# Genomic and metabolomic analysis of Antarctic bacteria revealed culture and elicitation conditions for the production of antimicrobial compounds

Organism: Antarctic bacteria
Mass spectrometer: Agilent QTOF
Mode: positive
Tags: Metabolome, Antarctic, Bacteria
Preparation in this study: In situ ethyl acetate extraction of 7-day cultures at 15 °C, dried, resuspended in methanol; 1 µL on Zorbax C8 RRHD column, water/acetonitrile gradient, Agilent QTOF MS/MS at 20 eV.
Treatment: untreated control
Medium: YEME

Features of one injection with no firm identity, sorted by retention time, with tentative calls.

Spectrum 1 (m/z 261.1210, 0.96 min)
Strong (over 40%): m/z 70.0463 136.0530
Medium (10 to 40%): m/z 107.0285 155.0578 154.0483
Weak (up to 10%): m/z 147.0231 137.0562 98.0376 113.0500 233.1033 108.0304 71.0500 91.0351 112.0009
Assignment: The ion is C14H17N2O3+. This scan alone may not settle the call. Some main peaks are unassigned, so the spectrum may be mixed.

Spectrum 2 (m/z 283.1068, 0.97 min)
Strong (over 40%): m/z 167.0376 211.0616
Medium (10 to 40%): m/z 193.0522 168.0410 169.0531 140.0275
Weak (up to 10%): m/z 235.0601 145.0585 212.0656 194.0562 219.0671 237.0631 [C14H9N2O2+ (C2H6O lost)] 170.0563 199.0610
Assignment: Ion C16H15N2O3+, likely [M+H]+ of C16H14N2O3; structure open. Likely class: Harmala alkaloids. This scan alone may not settle the call. Confidence 0.74.

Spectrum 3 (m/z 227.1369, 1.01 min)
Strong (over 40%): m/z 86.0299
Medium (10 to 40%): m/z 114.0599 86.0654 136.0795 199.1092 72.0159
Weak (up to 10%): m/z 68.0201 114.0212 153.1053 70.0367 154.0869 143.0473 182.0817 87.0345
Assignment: Ion formula probably C11H19N2O3+. This scan alone may not settle the call. Some main peaks are unassigned, so the spectrum may be mixed.

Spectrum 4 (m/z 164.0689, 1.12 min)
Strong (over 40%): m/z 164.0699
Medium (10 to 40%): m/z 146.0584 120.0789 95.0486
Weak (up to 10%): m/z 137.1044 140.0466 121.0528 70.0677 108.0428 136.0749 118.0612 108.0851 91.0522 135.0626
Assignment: Ion formula probably C9H10NO2+.

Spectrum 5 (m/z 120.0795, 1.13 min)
Strong (over 40%): m/z 103.0525 [C8H7+ (NH3 lost)] 77.0374 [C6H5+ (C2H5N lost)] 120.0774
Medium (10 to 40%): m/z 95.0355 65.0367 93.0667 94.0377 102.0436 51.0195 91.0532 [C7H7+ (CH3N lost)] 104.0607
Weak (up to 10%): m/z 92.0496 [C6H6N+ (C2H4 lost)] 107.0515 78.0390
Assignment: The ion is C8H10N+. This scan alone may not settle the call. Confidence 0.97.

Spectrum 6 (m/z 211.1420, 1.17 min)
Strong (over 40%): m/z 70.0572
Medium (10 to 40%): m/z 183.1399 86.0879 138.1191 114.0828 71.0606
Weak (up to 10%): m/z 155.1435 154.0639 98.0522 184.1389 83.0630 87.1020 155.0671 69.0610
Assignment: The ion is C11H19N2O2+. This scan alone may not settle the call. Some main peaks are unassigned, so the spectrum may be mixed.

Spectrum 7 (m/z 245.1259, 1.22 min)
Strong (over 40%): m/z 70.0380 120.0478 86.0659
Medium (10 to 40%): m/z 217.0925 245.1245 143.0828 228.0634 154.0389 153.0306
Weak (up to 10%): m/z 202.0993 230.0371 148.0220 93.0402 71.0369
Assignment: The ion is C14H17N2O2+. This scan alone may not settle the call.

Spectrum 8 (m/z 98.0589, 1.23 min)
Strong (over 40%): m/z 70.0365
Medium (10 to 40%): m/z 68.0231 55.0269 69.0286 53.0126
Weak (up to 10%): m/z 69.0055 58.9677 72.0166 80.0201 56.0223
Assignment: Ion formula probably C5H8NO+. This scan alone may not settle the call. Some main peaks are unassigned, so the spectrum may be mixed.

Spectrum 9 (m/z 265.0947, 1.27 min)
Strong (over 40%): m/z 206.0450 247.0462
Medium (10 to 40%): m/z 207.0511 223.0491 [C13H7N2O2+ (C3H6 lost)] 167.0224 248.0569 237.0673 [C14H9N2O2+ (C2H4 lost)]
Weak (up to 10%): m/z 123.0434 [C7H7O2+ (C9H6N2 lost)] 219.0536 235.0426 224.0484 249.0265 208.0586 143.0788
Assignment: Ion C16H13N2O2+, likely [M+H]+ of C16H12N2O2; structure open. This scan alone may not settle the call. Confidence 0.77.
Structure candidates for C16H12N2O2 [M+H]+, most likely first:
- Perlolyrine, OCc1ccc(-c2nccc3c2[nH]c2ccccc23)o1, p=0.33
- OCc1ccc(-c2nccc3[nH]c4ccccc4c23)o1, p=0.08
- [2-(9H-pyrido[3,4-b]indol-1-yl)furan-3-yl]methanol, OCc1ccoc1-c1nccc2c1[nH]c1ccccc12, p=0.06
- something else, p=0.53

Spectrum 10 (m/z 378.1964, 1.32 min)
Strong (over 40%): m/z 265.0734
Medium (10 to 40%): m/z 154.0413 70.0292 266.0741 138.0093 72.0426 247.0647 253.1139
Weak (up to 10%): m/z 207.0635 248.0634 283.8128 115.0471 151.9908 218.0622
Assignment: By mass alone: 72.0426 C3H6NO+, 70.0292 C3H4NO+.

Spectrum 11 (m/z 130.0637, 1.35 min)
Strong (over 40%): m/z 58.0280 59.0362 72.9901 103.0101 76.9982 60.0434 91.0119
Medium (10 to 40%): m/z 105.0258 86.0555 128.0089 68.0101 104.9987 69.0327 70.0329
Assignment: Ion formula probably C9H8N+. This scan alone may not settle the call. Some main peaks are unassigned, so the spectrum may be mixed.

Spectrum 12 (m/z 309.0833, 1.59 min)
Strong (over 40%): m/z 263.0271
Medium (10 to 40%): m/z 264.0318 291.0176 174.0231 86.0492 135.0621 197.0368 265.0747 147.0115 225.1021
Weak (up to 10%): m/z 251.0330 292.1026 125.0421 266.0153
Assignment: Ion formula probably C17H13N2O4+. This scan alone may not settle the call. Some main peaks are unassigned, so the spectrum may be mixed.

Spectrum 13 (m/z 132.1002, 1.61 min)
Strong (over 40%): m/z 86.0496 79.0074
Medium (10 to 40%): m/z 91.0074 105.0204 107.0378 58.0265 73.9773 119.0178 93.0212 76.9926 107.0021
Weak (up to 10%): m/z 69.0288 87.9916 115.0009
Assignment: Ion formula probably C6H14NO2+. This scan alone may not settle the call. Some main peaks are unassigned, so the spectrum may be mixed.

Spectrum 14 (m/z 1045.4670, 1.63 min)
Strong (over 40%): m/z 1017.4868 284.0779
Medium (10 to 40%): m/z 303.1054 [C13H19O8+] 589.2232 346.1011 562.1837 654.2595 473.2527 [C27H37O7+] 608.2190 691.2279 [C26H43O21+] 1003.5237 435.1042 788.0493 645.1980
Assignment: Ion C46H77O26+, likely [2M+H]+ of C23H38O13; structure open. This ion alone may not settle the call. Confidence 0.88.

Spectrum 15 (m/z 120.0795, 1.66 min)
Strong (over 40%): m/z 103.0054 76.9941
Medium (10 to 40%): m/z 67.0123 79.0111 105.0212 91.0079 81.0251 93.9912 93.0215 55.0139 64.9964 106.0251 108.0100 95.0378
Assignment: The ion is C8H10N+. This scan alone may not settle the call. Some main peaks are unassigned, so the spectrum may be mixed.
